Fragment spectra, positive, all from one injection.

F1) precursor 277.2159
Large [above 25% of base peak]: 81.0702 [C6H9+] 93.0699 [C7H9+] 277.2158 [precursor]. Medium [5-25%]: 95.0858 [C7H11+] 105.0701 [C8H9+] 107.0857 [C8H11+] 121.1019 [C9H13+] 135.1174 [C10H15+] 213.9233 253.8817.
Assignment: Tentatively the lipid FA 18:3;O (C18H30O3, [M+H-H2O]+). Estimated probability 0.69. RT 5.0 min.

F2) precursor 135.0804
Large [above 25% of base peak]: 55.9349 72.9375 76.9333 79.0544 [C6H7+] 91.0542 [C7H7+] 93.0699 [C7H9+] 107.0855 [C8H11+] 117.9594 135.0807 [precursor]. Medium [5-25%]: 107.0492 [C7H7O+].
Assignment: Likely formula C9H10O ([M+H]+, ion C9H11O+). A better scan would help confirm this. Estimated probability 0.77. RT 5.2 min.
Candidates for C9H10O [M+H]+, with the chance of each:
2-Phenylpropanal, CC(C=O)c1ccccc1, p=0.20
Cinnamic alcohol, OCC=Cc1ccccc1, p=0.06
2,4-dimethyltetracyclo[3.2.0.02,7.04,6]heptan-3-one, CC12C(=O)C3(C)C4C1C2C43, p=0.04
other, p=0.70

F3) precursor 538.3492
Large [above 25% of base peak]: 104.1070 [C5H14NO+] 184.0733 [C5H15NO4P+]. Medium [5-25%]: 66.9843 86.0967 [C5H12N+] 124.9996 [C2H6O4P+] 239.0160 249.7486 280.0569 [C9H15NO7P+] 482.8867. Small [below 5%]: 80.1132.
Assignment: Likely the lipid LPC 18:1;O (C26H52NO8P, [M+H]+). Estimated probability 0.90. RT 5.6 min.

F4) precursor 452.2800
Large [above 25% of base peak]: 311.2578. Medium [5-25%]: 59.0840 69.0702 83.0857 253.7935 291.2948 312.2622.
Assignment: Small ions: 83.0857 C6H11+, 69.0702 C5H9+. Ranked ion formulas (unconfirmed): C28H38NO4+ (score 0.44, explains 59%). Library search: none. RT 5.7 min.

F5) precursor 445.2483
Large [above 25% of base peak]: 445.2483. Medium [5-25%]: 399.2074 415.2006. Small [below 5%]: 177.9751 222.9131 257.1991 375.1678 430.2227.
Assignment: Best ion formula, uncertain: C28H33N2O3+. A better scan would help confirm this. RT 6.0 min.

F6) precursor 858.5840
Large [above 25% of base peak]: 184.0733 [C5H15NO4P+]. Medium [5-25%]: 52.4529 57.5557 58.9847 69.5095 86.0966 [C5H12N+] 90.5158 135.7314.
Assignment: [M+H]+ of C46H84NO11P; a weak lead is CCCCCCCCC=CCCCCCCCC(=O)OCC(COP(=O)([O-])OCC[N+](C)(C)C)OC(=O)CCCC=CCC1C(O)CC(O)C1C=CC(O)CCCCC or something close to it. Estimated probability 0.51. RT 7.9 min.
Candidates, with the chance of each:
CCCCCCC=CCCCCCCCCC=COCC(COP(=O)([O-])OCC[N+](C)(C)C)OC(=O)CCCCC(=O)CC1C(O)CC(O)C1C=CC(O)CCCCC as [M+H]+, p=0.05
CCCCCCCCC=CCCCCCCCC(=O)OCC(COP(=O)([O-])OCC[N+](C)(C)C)OC(=O)CCCC=CCC1C(O)CC(O)C1C=CC(O)CCCCC as [M+H]+, p=0.03
CCCCCCCCCCCCCCCCCC(=O)OCC(COP(=O)([O-])OCC[N+](C)(C)C)OC(=O)CCCC=CCC1C(O)CC(O)OC1C=CC(O)CCCCC as [M+H-H2O]+, p=0.03
other, p=0.89

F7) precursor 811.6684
Large [above 25% of base peak]: 184.0734 [C5H15NO4P+]. Medium [5-25%]: 86.0969 [C5H12N+] 146.9822. Small [below 5%]: 125.0004 [C2H6O4P+] 136.1712.
Assignment: Likely the lipid SM 42:3;O2 (C47H91N2O6P, [M+H]+). Estimated probability 0.75. RT 8.6 min.

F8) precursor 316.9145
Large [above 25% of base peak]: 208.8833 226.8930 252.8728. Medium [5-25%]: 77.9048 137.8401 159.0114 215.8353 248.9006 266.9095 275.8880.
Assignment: Reads as inorganic or metal-containing ion. Estimated probability 0.80. RT 12.1 min.

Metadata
Species: Mus musculus
Instrument: Q Exactive
Study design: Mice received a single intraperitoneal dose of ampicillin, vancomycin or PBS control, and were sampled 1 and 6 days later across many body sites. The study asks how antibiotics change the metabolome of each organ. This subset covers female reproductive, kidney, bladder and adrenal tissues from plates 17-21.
Run details: method: C18 reverse phase, positive ESI, Q Exactive; sex: female; extract: methanol-water (1:1); material: ovary
Data set: ABX 3D Mouse Plates 17-21
Accession: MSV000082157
